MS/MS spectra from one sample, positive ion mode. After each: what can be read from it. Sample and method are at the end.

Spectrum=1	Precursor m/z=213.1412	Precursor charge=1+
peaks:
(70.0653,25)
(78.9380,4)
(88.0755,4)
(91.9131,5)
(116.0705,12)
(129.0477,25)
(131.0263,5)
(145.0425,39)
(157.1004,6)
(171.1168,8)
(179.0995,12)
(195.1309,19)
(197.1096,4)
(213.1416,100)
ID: Losses from the precursor: H2O to 195.1309. Fragments with one fitting formula: 70.0653 C4H8N+. Commonly read as 70.0653 (proline immonium), though other structures fit. Eluted at 3.6 min.

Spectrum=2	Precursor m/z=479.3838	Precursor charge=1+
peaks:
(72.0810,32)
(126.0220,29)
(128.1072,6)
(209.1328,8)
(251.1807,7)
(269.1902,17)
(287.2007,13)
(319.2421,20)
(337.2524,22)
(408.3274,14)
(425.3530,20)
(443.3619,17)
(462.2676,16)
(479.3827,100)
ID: Likely Putrescine-CA, CC(CCC(=O)NCCCCN)C1CCC2C3C(O)CC4CC(O)CCC4(C)C3CC(O)C12C or a close isomer (C28H50N2O4, [M+H]+). Class: Steroids and steroid derivatives. Eluted at 4.1 min.
Ranked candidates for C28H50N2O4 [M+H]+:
- Putrescine-CA, CC(CCC(=O)NCCCCN)C1CCC2C3C(O)CC4CC(O)CCC4(C)C3CC(O)C12C (0.15)
- CC(CCC(=O)NCCCCN)C1CCC2C3C(O)C(O)C4CC(O)CCC4(C)C3CCC12C (in silico) (0.07)
- not listed (0.78)
Assigned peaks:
- 72.0810 C4H10N+
- 128.1072 C7H14NO+
- 209.1328 C16H17+
- 408.3274 C28H42NO+ (H9NO3 lost)
- 425.3530 C28H45N2O+ (3 H2O lost)
- 443.3619 C28H47N2O2+ (2 H2O lost)
- 479.3827 C28H51N2O4+ (precursor)

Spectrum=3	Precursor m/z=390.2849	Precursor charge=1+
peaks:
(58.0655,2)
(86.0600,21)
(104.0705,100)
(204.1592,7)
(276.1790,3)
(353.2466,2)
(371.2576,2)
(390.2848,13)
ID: Best ion formula, uncertain: C20H40NO6+. This ion alone may not settle the call. Eluted at 3.7 min.
Assigned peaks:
- 204.1592 C10H22NO3+ (C10H18O3 lost)
- 390.2848 C20H40NO6+ (precursor)

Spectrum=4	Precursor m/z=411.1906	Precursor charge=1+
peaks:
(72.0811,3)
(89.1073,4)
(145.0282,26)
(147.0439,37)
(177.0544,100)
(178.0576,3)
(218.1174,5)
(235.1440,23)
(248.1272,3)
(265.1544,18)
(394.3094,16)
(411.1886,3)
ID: Likely COc1cc(C=CC(=O)NCCCCNC(=O)C=Cc2ccc(O)cc2)ccc1O (C23H26N2O5, [M+H]+). Class: Cinnamic acids and derivatives. Eluted at 3.7 min.
Ranked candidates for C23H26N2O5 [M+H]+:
- COc1cc(C=CC(=O)NCCCCNC(=O)C=Cc2ccc(O)cc2)ccc1O (0.72)
- Coumaroyl feruloylputrescine, COc1cc(C=CC(=O)N(CCCCN)C(=O)C=Cc2ccc(O)cc2)ccc1O (0.04)
- not listed (0.24)
Assigned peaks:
- 145.0282 C9H5O2+
- 147.0439 C9H7O2+ coumaroyl acylium
- 177.0544 C10H9O3+ feruloyl acylium
- 218.1174 C13H16NO2+ (C10H11NO3 lost)
- 235.1440 C13H19N2O2+ (C10H8O3 lost)
- 265.1544 C14H21N2O3+ (C9H6O2 lost)
- 411.1886 C23H27N2O5+ (precursor)

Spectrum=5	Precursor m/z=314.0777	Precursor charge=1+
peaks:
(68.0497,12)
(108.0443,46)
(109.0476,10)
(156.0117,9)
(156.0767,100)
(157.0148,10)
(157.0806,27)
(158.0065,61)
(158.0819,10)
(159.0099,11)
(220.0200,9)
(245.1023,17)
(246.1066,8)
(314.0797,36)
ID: Fragments with one fitting formula: 156.0767 C6H10N3O2+, 108.0443 C6H6NO+, 68.0497 C4H6N+. Eluted at 3.7 min.

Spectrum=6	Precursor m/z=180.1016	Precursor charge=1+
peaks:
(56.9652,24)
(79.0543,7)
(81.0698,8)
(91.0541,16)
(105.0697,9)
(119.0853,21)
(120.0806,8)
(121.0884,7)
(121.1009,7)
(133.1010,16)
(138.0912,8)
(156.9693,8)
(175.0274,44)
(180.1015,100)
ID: Ion C10H14NO2+, likely [M+H]+ of C10H13NO2; structure open. Eluted at 3.7 min.

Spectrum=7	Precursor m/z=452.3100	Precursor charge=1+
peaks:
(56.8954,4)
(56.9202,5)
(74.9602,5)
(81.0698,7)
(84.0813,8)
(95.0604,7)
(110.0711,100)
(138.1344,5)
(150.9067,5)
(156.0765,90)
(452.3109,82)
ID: Best ion formula, uncertain: C24H42N3O5+. This ion alone may not settle the call. Eluted at 3.9 min.
Assigned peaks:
- 81.0698 C6H9+
- 84.0813 C5H10N+
- 95.0604 C5H7N2+
- 110.0711 C5H8N3+
- 156.0765 C6H10N3O2+
- 452.3109 C24H42N3O5+ (precursor)

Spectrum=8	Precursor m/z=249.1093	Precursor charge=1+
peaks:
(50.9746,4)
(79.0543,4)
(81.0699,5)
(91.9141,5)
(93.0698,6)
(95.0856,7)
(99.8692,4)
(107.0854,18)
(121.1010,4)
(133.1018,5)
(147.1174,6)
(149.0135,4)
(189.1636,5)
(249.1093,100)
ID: Best ion formula, uncertain: C12H18NaO4+. Eluted at 3.9 min.
Ranked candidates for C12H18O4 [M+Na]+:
- dimethyl bicyclo[3.2.1]octane-1,5-dicarboxylate, COC(=O)C12CCCC(C(=O)OC)(CC1)C2 (0.10)
- 2-(4-methoxycarbonyl-1-bicyclo[2.2.2]octanyl)acetic acid, COC(=O)C12CCC(CC(=O)O)(CC1)CC2 (0.04)
- not listed (0.86)
Assigned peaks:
- 79.0543 C6H7+ (C6H11NaO4 lost)
- 81.0699 C6H9+ (C6H9NaO4 lost)
- 93.0698 C7H9+ (C5H9NaO4 lost)
- 95.0856 C7H11+ (C5H7NaO4 lost)
- 107.0854 C8H11+ (C4H7NaO4 lost)
- 121.1010 C9H13+ (C3H5NaO4 lost)
- 133.1018 C10H13+ (C2H5NaO4 lost)
- 147.1174 C11H15+ (CH3NaO4 lost)
- 249.1093 C12H18NaO4+ (precursor)

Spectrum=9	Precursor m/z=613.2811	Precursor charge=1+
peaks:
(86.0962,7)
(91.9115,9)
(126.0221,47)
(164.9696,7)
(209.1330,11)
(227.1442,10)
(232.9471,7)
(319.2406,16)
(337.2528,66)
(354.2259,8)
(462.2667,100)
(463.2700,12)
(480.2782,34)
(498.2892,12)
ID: Composition C26H49N2O10S2+; not identified further. Class: Steroids and steroid derivatives. Eluted at 3.6 min.
Assigned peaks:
- 86.0962 C5H12N+
- 126.0221 C2H8NO3S+
- 209.1330 C16H17+
- 480.2782 C22H42NO10+ (C4H7NS2 lost)
- 498.2892 C23H48NO6S2+ (C3HNO4 lost)

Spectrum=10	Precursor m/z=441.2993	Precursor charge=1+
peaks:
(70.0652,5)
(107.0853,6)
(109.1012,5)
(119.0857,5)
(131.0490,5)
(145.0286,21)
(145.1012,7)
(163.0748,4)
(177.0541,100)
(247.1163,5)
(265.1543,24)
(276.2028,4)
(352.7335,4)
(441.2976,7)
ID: Composition C28H41O4+; not identified further. This scan alone may not settle the call. Eluted at 4.0 min.
Assigned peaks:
- 107.0853 C8H11+
- 109.1012 C8H13+
- 119.0857 C9H11+
- 131.0490 C9H7O+
- 145.0286 C9H5O2+
- 145.1012 C11H13+
- 163.0748 C10H11O2+
- 177.0541 C10H9O3+
- 441.2976 C28H41O4+ (precursor)

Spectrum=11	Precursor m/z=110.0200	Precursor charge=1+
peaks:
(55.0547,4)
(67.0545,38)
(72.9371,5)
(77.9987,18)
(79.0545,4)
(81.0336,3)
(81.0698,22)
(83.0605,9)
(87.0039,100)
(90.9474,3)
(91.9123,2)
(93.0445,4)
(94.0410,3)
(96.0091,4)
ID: Unknown. Eluted at 4.0 min.

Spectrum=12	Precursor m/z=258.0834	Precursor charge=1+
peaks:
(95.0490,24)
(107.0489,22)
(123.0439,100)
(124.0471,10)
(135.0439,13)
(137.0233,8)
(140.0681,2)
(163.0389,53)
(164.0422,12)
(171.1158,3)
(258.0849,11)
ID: Fragments with one fitting formula: 123.0439 C7H7O2+, 107.0489 C7H7O+, 95.0490 C6H7O+. Eluted at 3.7 min.

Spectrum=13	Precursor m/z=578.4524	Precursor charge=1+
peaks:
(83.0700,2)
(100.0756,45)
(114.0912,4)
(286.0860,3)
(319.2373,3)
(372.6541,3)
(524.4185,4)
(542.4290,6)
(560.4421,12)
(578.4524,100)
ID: Likely N-acetyl-spermidine-CA, CC(=O)NCCCCNCCCNC(=O)CCC(C)C1CCC2C3C(O)CC4CC(O)CCC4(C)C3CC(O)C12C or a close isomer (C33H59N3O5, [M+H]+). Class: Steroids and steroid derivatives. Eluted at 4.1 min.
Ranked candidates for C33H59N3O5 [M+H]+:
- CC(=O)NCCCCNCCCNC(=O)CCC(C)C1CCC2C3C(O)C(O)C4CC(O)CCC4(C)C3CCC12C (0.25)
- N-acetyl-spermidine-CA, CC(=O)NCCCCNCCCNC(=O)CCC(C)C1CCC2C3C(O)CC4CC(O)CCC4(C)C3CC(O)C12C (0.17)
- CC(=O)NCCCNCCCCNC(=O)CCC(C)C1CCC2C3C(O)CC4CC(O)CCC4(C)C3CC(O)C12C (in silico) (0.10)
- not listed (0.48)
Assigned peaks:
- 100.0756 C5H10NO+
- 114.0912 C6H12NO+
- 319.2373 C19H31N2O2+
- 542.4290 C33H56N3O3+ (2 H2O lost)
- 560.4421 C33H58N3O4+ (H2O lost)
- 578.4524 C33H60N3O5+ (precursor)

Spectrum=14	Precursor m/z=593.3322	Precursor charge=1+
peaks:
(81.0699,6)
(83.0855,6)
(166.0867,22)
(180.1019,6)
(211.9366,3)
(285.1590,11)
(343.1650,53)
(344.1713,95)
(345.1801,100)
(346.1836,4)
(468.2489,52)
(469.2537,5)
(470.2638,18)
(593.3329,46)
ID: Ion C33H45N4O6+, likely [M+H]+ of C33H44N4O6; structure open. Class: Tetrapyrroles and derivatives. Eluted at 3.8 min.
Ranked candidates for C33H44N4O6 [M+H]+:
- CCC1=C(C)C(=O)NC1CC1=NC(=Cc2[nH]c(CC3NC(=O)C(CC)C3C)c(C)c2CCC(=O)O)C(CCC(=O)O)=C1C (in silico) (0.12)
- CCC=C(C)C(Cc1[nH]c(C=C2N=C(CC3NC(=O)C(C)=C3CC)C(C)=C2CCC(=O)O)c(CCC(=O)O)c1C)NC=O (0.04)
- not listed (0.84)
Assigned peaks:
- 81.0699 C6H9+
- 83.0855 C6H11+
- 166.0867 C9H12NO2+
- 180.1019 C10H14NO2+
- 285.1590 C17H21N2O2+
- 343.1650 C19H23N2O4+
- 344.1713 C19H24N2O4+•
- 345.1801 C19H25N2O4+
- 468.2489 C26H34N3O5+ (C7H11NO lost)
- 470.2638 C26H36N3O5+ (C7H9NO lost)
- 593.3329 C33H45N4O6+ (precursor)

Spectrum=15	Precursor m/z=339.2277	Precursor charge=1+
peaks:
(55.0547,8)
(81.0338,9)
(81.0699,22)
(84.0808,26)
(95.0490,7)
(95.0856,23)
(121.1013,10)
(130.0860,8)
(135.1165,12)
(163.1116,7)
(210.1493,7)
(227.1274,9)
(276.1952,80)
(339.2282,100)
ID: Fragments with one fitting formula: 163.1116 C11H15O+, 135.1165 C10H15+, 130.0860 C6H12NO2+, 121.1013 C9H13+, 95.0856 C7H11+, 95.0490 C6H7O+, 84.0808 C5H10N+, 81.0699 C6H9+, 81.0338 C5H5O+, 55.0547 C4H7+. Commonly read as 84.0808 (lysine or pipecolate immonium), though other structures fit. Candidate ion formulas, none certain: C18H31N2O4+, score 0.49. Eluted at 3.8 min.

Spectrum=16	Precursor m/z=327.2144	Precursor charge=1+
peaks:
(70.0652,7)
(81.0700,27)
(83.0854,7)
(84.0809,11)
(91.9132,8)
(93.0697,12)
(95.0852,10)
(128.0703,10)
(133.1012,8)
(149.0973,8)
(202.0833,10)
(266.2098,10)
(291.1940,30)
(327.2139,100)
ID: Losses from the precursor: 2 H2O to 291.1940. Fragments with one fitting formula: 133.1012 C10H13+, 95.0852 C7H11+, 93.0697 C7H9+, 84.0809 C5H10N+, 83.0854 C6H11+, 81.0700 C6H9+, 70.0652 C4H8N+. Commonly read as 84.0809 (lysine or pipecolate immonium), 70.0652 (proline immonium), though other structures fit. Eluted at 3.7 min.

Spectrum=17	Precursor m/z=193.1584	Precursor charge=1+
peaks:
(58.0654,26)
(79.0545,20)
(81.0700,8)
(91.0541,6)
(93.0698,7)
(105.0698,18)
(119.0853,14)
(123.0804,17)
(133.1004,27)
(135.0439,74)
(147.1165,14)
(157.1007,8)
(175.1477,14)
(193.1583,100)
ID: Composition C13H21O+; not identified further. Eluted at 3.8 min.
Assigned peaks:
- 79.0545 C6H7+ (C7H14O lost)
- 81.0700 C6H9+ (C7H12O lost)
- 91.0541 C7H7+ (C6H14O lost)
- 93.0698 C7H9+ (C6H12O lost)
- 105.0698 C8H9+ (C5H12O lost)
- 119.0853 C9H11+ (C4H10O lost)
- 123.0804 C8H11O+ (C5H10 lost)
- 133.1004 C10H13+ (C3H8O lost)
- 147.1165 C11H15+ (C2H6O lost)
- 175.1477 C13H19+ (H2O lost)
- 193.1583 C13H21O+ (precursor)

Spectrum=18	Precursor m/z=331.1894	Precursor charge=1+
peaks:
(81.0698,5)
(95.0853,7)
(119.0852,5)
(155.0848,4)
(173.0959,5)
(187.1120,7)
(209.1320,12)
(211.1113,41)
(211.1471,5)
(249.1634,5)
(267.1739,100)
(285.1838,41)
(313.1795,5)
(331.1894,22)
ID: Tentatively 15-Hydroxy-7-oxodehydroabietic acid, CC(C)(O)c1ccc2c(c1)C(=O)CC1C(C)(C(=O)O)CCCC21C or a related isomer (C20H26O4, [M+H]+). Class: Prenol lipids. Eluted at 3.8 min.
Ranked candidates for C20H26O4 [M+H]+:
- 15-Hydroxy-7-oxodehydroabietic acid, CC(C)(O)c1ccc2c(c1)C(=O)CC1C(C)(C(=O)O)CCCC21C (0.24)
- C=C(CO)c1ccc2c(c1)C(O)CC1C(C)(C(=O)O)CCCC21C (0.12)
- not listed (0.64)
Assigned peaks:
- 81.0698 C6H9+
- 95.0853 C7H11+
- 119.0852 C9H11+
- 155.0848 C12H11+ (C8H16O4 lost)
- 173.0959 C12H13O+ (C8H14O3 lost)
- 187.1120 C13H15O+ (C7H12O3 lost)
- 209.1320 C16H17+ (C4H10O4 lost)
- 211.1113 C15H15O+ (C5H12O3 lost)
- 211.1471 C16H19+ (C4H8O4 lost)
- 249.1634 C19H21+ (CH6O4 lost)
- 267.1739 C19H23O+ (CH2O2 + H2O lost)
- 285.1838 C19H25O2+ (CH2O2 lost)
- 313.1795 C20H25O3+ (H2O lost)
- 331.1894 C20H27O4+ (precursor)

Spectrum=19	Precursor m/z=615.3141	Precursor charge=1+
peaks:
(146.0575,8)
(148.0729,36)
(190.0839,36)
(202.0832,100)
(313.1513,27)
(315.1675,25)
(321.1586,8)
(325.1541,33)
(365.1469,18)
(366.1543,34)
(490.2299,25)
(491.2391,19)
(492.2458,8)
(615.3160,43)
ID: [M+Na]+ of C33H44N4O6; best candidate, uncertain: Urobilinogen, CCC1=C(C)C(Cc2[nH]c(Cc3[nH]c(CC4NC(=O)C(C)=C4CC)c(C)c3CCC(=O)O)c(CCC(=O)O)c2C)NC1=O. Class: Tetrapyrroles and derivatives. Eluted at 3.9 min.
Ranked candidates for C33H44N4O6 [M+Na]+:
- Urobilinogen, CCC1=C(C)C(Cc2[nH]c(Cc3[nH]c(CC4NC(=O)C(C)=C4CC)c(C)c3CCC(=O)O)c(CCC(=O)O)c2C)NC1=O (0.69)
- CCC1=C(C)C(Cc2[nH]c(Cc3[nH]c(CC4NC(=O)C(CC)=C4C)c(C)c3CCC(=O)O)c(CCC(=O)O)c2C)NC1=O (0.08)
- not listed (0.23)
Assigned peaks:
- 146.0575 C7H9NNaO+
- 148.0729 C7H11NNaO+
- 190.0839 C9H13NNaO2+
- 202.0832 C10H13NNaO2+
- 315.1675 C16H24N2NaO3+
- 321.1586 C20H21N2O2+
- 325.1541 C19H21N2O3+
- 365.1469 C19H22N2NaO4+
- 490.2299 C26H33N3NaO5+ (C7H11NO lost)
- 491.2391 C28H36NaO6+ (C5H8N4 lost)
- 492.2458 C26H35N3NaO5+ (C7H9NO lost)
- 615.3160 C33H44N4NaO6+ (precursor)

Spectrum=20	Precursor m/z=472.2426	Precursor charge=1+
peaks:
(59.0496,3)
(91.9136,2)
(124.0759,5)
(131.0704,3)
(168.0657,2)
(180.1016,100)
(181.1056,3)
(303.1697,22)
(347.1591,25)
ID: Best ion formula, uncertain: C25H34N3O6+. This ion alone may not settle the call. Eluted at 3.8 min.
Assigned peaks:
- 124.0759 C7H10NO+
- 180.1016 C10H14NO2+
- 303.1697 C17H23N2O3+ (C8H11NO3 lost)
- 347.1591 C18H23N2O5+ (C7H11NO lost)

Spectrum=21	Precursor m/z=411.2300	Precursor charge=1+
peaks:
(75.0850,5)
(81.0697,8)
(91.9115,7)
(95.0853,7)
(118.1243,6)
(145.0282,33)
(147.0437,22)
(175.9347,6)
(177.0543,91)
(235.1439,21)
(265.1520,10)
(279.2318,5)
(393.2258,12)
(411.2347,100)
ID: Candidate ion formulas, none certain: C21H35N2O4S+, score 0.55. Top candidate: [M+H]+ of C21H34N2O4S. Under C21H35N2O4S+: peaks explained: 279.2318 C18H31O2+, 235.1439 C13H19N2O2+, 177.0543 C10H9O3+, 147.0437 C9H7O2+, 145.0282 C9H5O2+, 95.0853 C7H11+, 81.0697 C6H9+. Eluted at 3.8 min.

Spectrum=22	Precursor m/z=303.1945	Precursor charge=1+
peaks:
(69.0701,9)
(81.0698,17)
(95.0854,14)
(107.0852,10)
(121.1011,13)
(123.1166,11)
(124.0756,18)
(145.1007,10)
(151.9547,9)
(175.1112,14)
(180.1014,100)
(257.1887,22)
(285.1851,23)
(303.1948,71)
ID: Best ion formula, uncertain: C19H27O3+. Eluted at 3.9 min.
Ranked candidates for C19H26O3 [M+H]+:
- CC12CCCC3(COC1=O)C1CCC4CC1(CCC23)CC4=O (0.14)
- C=C1C2C3(C)CCCC2(COC3=O)C2CCC3CC12CC3O (0.05)
- CC12CCCC3(OC1=O)C2CCC12CC(=O)C(CCC13C)C2 (0.05)
- not listed (0.76)
Assigned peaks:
- 69.0701 C5H9+
- 81.0698 C6H9+
- 95.0854 C7H11+
- 107.0852 C8H11+ (C11H16O3 lost)
- 121.1011 C9H13+ (C10H14O3 lost)
- 123.1166 C9H15+ (C10H12O3 lost)
- 145.1007 C11H13+ (C8H14O3 lost)
- 175.1112 C12H15O+ (C7H12O2 lost)
- 257.1887 C18H25O+ (CH2O2 lost)
- 285.1851 C19H25O2+ (H2O lost)
- 303.1948 C19H27O3+ (precursor)

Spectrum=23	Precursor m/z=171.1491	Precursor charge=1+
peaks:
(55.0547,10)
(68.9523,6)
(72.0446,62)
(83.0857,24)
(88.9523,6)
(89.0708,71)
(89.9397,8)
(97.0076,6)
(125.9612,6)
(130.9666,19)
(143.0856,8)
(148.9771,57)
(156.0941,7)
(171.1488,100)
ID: Tentatively 3-Cyclohexyl-1,1-dimethylurea, CN(C)C(=O)NC1CCCCC1 or a related isomer (C9H18N2O, [M+H]+). Eluted at 3.9 min.
Ranked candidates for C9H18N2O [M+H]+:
- 3-Cyclohexyl-1,1-dimethylurea, CN(C)C(=O)NC1CCCCC1 (0.47)
- not listed (0.53)
Assigned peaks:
- 55.0547 C4H7+ (C5H12N2O lost)
- 72.0446 C3H6NO+ (C6H13N lost)
- 83.0857 C6H11+ (C3H8N2O lost)
- 89.0708 C3H9N2O+ (C6H10 lost)
- 171.1488 C9H19N2O+ (precursor)

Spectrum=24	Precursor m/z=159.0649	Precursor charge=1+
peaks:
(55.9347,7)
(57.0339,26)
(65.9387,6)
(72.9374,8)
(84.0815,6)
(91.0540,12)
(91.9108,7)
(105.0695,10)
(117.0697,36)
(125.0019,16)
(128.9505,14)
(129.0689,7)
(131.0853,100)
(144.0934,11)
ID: Best ion formula, uncertain: C7H11O4+. This scan alone may not settle the call. Eluted at 3.7 min.

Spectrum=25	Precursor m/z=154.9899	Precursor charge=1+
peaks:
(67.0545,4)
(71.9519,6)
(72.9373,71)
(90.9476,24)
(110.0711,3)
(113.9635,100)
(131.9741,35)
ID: Likely inorganic or metal-containing ion. Eluted at 3.7 min.

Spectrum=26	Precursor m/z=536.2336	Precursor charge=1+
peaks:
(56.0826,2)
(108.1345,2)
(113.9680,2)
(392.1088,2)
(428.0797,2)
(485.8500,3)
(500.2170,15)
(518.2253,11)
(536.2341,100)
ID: Best ion formula, uncertain: C24H34N5O9+. Eluted at 3.6 min.

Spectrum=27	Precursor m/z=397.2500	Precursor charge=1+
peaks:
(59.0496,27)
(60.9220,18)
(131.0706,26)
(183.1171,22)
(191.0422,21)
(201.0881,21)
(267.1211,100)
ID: Fragments with one fitting formula: 131.0706 C6H11O3+, 59.0496 C3H7O+. Eluted at 3.9 min.

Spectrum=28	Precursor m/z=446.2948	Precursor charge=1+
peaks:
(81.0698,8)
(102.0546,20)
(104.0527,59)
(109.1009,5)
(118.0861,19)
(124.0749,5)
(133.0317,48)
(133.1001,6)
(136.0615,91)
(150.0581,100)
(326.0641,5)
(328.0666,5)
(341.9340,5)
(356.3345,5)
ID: Ion C23H44NO5S+, likely [M+H]+ of C23H43NO5S; structure open. Class: Carboxylic acids and derivatives. Eluted at 4.0 min.
Assigned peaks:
- 81.0698 C6H9+
- 102.0546 C4H8NO2+
- 104.0527 C4H10NS+
- 109.1009 C8H13+
- 118.0861 C5H12NO2+
- 124.0749 C7H10NO+
- 133.0317 C5H9O2S+
- 133.1001 C10H13+
- 150.0581 C5H12NO2S+

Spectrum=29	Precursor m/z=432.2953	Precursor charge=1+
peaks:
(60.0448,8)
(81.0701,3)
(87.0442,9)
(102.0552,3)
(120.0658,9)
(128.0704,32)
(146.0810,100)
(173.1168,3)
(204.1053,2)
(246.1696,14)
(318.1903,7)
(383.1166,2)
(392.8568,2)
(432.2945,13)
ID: Best ion formula, uncertain: C22H42NO7+. This scan alone may not settle the call. Eluted at 3.9 min.
Assigned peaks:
- 60.0448 C2H6NO+
- 87.0442 C4H7O2+
- 120.0658 C4H10NO3+
- 128.0704 C6H10NO2+
- 146.0810 C6H12NO3+
- 246.1696 C12H24NO4+ (C10H18O3 lost)
- 318.1903 C15H28NO6+ (C7H14O lost)
- 432.2945 C22H42NO7+ (precursor)

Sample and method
Source: Mus musculus
Acquired on: Q Exactive
Time: surgery
Extract: methanol-water (1:1)
Method: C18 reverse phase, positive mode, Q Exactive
Strain: C57BL/6N
Sleep: sleep deprivation
Latitude and longitude as deposited: 42.06 N, 87.67 W
Treatment: MV
Material: stool
Data set: ONR Primary - Stool
